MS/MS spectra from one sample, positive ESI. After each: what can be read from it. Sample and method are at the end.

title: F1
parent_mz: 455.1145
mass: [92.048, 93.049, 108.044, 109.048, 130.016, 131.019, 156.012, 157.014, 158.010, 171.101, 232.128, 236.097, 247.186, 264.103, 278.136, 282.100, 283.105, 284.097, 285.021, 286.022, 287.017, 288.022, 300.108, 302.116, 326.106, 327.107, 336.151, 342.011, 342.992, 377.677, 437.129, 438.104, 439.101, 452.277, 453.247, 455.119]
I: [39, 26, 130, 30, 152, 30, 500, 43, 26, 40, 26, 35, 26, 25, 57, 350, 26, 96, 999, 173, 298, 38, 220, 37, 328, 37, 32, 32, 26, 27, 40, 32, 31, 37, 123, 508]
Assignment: Candidate ion formulas, none certain: C16H27N2O9S2+ (85% of fragment height). Assuming C16H27N2O9S2+: main product ions: 326.106 C15H20NO5S+, 287.017 C6H11N2O9S+, 285.021 C7H13N2O6S2+, 282.100 C10H20NO6S+, 156.012 C6H6NO2S+, 108.044 C6H6NO+. Retention time: 264 s.

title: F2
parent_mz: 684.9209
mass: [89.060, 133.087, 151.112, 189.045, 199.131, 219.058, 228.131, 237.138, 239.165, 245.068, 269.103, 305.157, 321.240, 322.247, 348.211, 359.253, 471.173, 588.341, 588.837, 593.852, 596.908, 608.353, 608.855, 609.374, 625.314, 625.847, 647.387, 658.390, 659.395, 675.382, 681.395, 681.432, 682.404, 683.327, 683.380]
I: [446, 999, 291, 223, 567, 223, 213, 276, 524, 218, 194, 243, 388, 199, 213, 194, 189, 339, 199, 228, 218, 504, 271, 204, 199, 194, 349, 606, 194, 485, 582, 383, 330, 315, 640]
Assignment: Neutral losses: C3H9N to 625.847. Low-mass fragments fit 151.112 C10H15O+, 89.060 C4H9O2+. Retention time: 266 s.

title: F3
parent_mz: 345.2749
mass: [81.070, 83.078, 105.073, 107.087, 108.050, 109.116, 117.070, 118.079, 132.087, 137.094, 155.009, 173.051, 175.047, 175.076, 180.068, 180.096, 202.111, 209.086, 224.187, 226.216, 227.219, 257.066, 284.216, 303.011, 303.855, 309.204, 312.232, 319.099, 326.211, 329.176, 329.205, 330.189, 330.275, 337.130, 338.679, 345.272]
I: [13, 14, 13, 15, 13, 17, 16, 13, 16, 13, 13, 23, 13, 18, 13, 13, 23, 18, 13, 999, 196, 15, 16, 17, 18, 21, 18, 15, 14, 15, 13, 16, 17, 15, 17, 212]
label: [null, null, null, null, null, null, null, null, null, null, null, null, null, null, null, null, null, null, null, "C14H28NO+ (loss of C4H9NO3)", null, null, null, null, null, null, null, null, null, null, null, null, null, null, null, "C18H37N2O4+ precursor"]
Assignment: Ion formula probably C18H37N2O4+. This scan alone may not settle the call. Retention time: 268 s.
Chance of each structure for C18H36N2O4 [M+H]+: CCCCCCCCCCCC(=O)NCCN(CCO)CC(=O)O: 0.30 | other: 0.70

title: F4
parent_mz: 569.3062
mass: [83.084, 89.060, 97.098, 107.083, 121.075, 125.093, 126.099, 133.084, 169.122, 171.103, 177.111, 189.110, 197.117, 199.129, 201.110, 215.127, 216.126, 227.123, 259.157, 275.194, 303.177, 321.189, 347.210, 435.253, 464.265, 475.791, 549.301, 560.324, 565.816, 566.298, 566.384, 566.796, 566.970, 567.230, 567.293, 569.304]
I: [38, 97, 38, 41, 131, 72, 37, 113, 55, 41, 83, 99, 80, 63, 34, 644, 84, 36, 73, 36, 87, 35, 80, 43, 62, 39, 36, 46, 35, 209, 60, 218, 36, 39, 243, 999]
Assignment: Low-mass fragments fit 121.075 C7H9N2+, 89.060 C4H9O2+. Retention time: 275 s.

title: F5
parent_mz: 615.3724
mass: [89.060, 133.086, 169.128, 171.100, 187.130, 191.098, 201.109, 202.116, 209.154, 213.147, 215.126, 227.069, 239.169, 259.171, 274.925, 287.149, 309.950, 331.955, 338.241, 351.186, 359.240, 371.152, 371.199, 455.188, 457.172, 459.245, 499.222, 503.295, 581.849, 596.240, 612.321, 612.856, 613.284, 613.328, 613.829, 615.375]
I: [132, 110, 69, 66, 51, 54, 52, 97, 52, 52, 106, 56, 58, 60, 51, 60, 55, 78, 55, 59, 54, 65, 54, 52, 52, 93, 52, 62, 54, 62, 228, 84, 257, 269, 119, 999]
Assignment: Low-mass fragments fit 133.086 C6H13O3+, 89.060 C4H9O2+. Retention time: 270 s.

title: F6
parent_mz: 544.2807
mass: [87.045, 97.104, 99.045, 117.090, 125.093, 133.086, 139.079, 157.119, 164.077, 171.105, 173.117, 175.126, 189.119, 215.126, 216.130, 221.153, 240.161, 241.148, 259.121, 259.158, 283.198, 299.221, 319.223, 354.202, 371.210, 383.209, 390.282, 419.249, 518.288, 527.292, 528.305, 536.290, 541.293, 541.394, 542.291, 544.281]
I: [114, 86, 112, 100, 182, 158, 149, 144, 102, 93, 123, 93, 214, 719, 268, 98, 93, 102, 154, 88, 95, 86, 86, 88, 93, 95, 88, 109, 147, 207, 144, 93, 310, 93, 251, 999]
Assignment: Low-mass fragments fit 173.117 C9H17O3+, 133.086 C6H13O3+. Retention time: 274 s.

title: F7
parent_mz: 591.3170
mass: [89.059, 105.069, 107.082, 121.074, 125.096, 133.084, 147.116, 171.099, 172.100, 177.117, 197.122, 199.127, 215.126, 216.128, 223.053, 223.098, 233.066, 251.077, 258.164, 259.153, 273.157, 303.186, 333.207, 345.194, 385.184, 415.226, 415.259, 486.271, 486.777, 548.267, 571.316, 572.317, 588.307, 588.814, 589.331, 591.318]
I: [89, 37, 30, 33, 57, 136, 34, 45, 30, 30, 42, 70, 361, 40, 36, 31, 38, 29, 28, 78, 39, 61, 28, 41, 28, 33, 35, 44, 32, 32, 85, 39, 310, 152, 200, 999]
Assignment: Low-mass fragments fit 147.116 C11H15+, 125.096 C8H13O+, 107.082 C3H11N2O2+, 105.069 C8H9+. Retention time: 275 s.

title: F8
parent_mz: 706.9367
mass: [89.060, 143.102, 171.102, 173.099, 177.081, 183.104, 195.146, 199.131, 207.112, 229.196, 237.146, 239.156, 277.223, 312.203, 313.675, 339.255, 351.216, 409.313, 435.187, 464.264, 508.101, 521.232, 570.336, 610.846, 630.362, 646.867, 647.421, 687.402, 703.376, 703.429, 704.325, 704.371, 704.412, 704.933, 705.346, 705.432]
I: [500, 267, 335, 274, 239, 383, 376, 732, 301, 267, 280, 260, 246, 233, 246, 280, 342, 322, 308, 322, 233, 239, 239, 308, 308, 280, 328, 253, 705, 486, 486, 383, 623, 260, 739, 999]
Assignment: Low-mass fragments fit 171.102 C9H15O3+, 89.060 C4H9O2+. Retention time: 268 s.

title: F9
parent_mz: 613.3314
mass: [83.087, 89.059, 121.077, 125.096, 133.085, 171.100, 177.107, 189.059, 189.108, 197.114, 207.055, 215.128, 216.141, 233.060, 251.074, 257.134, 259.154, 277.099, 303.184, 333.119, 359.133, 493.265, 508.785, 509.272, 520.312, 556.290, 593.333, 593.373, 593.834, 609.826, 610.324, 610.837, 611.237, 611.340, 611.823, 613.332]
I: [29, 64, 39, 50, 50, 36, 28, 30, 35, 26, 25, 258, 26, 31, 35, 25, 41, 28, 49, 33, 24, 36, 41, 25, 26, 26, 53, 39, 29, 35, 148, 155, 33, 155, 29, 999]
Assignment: Low-mass fragments fit 125.096 C8H13O+, 89.059 C4H9O2+. Retention time: 276 s.

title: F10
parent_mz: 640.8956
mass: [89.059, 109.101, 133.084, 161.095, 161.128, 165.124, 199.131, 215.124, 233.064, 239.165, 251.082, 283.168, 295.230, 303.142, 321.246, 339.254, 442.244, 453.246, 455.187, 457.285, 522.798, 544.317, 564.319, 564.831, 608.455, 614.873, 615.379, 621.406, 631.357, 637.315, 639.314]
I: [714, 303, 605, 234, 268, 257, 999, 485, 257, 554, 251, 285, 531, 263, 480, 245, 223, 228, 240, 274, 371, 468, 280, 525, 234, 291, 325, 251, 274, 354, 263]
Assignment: Low-mass fragments fit 161.128 C7H17N2O2+, 109.101 C8H13+. Retention time: 266 s.

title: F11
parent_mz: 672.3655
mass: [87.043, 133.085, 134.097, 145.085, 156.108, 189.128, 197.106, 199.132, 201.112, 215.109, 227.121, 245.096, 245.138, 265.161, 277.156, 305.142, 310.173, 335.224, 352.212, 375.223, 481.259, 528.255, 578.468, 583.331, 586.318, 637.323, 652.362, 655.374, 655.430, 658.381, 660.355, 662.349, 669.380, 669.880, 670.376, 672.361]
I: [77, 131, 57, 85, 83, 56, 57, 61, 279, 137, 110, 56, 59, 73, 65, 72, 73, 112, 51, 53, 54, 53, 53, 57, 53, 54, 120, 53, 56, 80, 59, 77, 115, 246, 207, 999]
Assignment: Low-mass fragments fit 134.097 C9H12N+, 87.043 C4H7O2+. Retention time: 270 s.

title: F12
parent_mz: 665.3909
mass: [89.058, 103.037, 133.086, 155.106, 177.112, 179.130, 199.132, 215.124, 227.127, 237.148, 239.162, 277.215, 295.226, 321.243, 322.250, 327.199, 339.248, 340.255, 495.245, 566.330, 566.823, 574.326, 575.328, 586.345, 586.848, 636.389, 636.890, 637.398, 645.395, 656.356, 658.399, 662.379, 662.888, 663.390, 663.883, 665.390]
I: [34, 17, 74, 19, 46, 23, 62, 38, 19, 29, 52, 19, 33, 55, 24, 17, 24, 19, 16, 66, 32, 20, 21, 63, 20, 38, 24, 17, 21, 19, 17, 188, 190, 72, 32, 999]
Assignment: Neutral losses: C3H9NO2 to 574.326. Low-mass fragments fit 133.086 C6H13O3+. Retention time: 266 s.

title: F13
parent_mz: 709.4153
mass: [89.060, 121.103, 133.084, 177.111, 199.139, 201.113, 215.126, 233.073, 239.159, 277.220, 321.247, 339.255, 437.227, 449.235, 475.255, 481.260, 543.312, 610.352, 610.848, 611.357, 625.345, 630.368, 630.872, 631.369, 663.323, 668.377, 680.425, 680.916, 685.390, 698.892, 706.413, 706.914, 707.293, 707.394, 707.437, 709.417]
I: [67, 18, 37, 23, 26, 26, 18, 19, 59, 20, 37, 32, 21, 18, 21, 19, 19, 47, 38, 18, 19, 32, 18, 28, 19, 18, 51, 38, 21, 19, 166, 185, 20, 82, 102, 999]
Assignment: Neutral losses: C6H6 to 631.369. Low-mass fragments fit 89.060 C4H9O2+. Retention time: 268 s.

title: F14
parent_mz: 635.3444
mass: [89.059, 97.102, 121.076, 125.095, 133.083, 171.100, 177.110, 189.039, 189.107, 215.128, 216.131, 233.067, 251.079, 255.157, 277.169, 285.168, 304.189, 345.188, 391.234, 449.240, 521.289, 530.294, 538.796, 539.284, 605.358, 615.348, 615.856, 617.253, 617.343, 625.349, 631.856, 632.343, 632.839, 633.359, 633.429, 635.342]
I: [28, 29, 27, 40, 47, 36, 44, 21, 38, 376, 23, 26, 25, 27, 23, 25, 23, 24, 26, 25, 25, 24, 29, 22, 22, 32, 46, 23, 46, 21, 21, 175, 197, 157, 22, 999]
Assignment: Low-mass fragments fit 121.076 C7H9N2+, 97.102 C7H13+, 89.059 C4H9O2+. Retention time: 277 s.

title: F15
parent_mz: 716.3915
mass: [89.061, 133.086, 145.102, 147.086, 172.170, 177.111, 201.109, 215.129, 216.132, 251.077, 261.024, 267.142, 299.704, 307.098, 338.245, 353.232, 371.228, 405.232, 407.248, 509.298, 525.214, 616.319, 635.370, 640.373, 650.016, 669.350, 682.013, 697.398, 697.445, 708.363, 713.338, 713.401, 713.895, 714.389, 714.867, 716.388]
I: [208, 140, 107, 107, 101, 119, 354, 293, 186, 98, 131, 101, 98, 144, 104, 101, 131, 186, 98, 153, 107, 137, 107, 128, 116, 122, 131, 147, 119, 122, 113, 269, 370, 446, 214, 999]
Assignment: Low-mass fragments fit 172.170 C10H22NO+, 133.086 C6H13O3+. Retention time: 272 s.

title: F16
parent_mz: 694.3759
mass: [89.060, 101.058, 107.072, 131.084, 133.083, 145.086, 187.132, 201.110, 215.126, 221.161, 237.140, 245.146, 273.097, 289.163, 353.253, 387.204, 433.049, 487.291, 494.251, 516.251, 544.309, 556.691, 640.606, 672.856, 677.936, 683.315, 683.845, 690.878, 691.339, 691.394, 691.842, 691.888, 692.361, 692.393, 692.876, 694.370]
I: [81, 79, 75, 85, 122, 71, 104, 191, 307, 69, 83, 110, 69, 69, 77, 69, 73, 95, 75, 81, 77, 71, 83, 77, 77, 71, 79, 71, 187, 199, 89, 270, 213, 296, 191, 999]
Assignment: Low-mass fragments fit 145.086 C7H13O3+, 89.060 C4H9O2+. Retention time: 271 s.
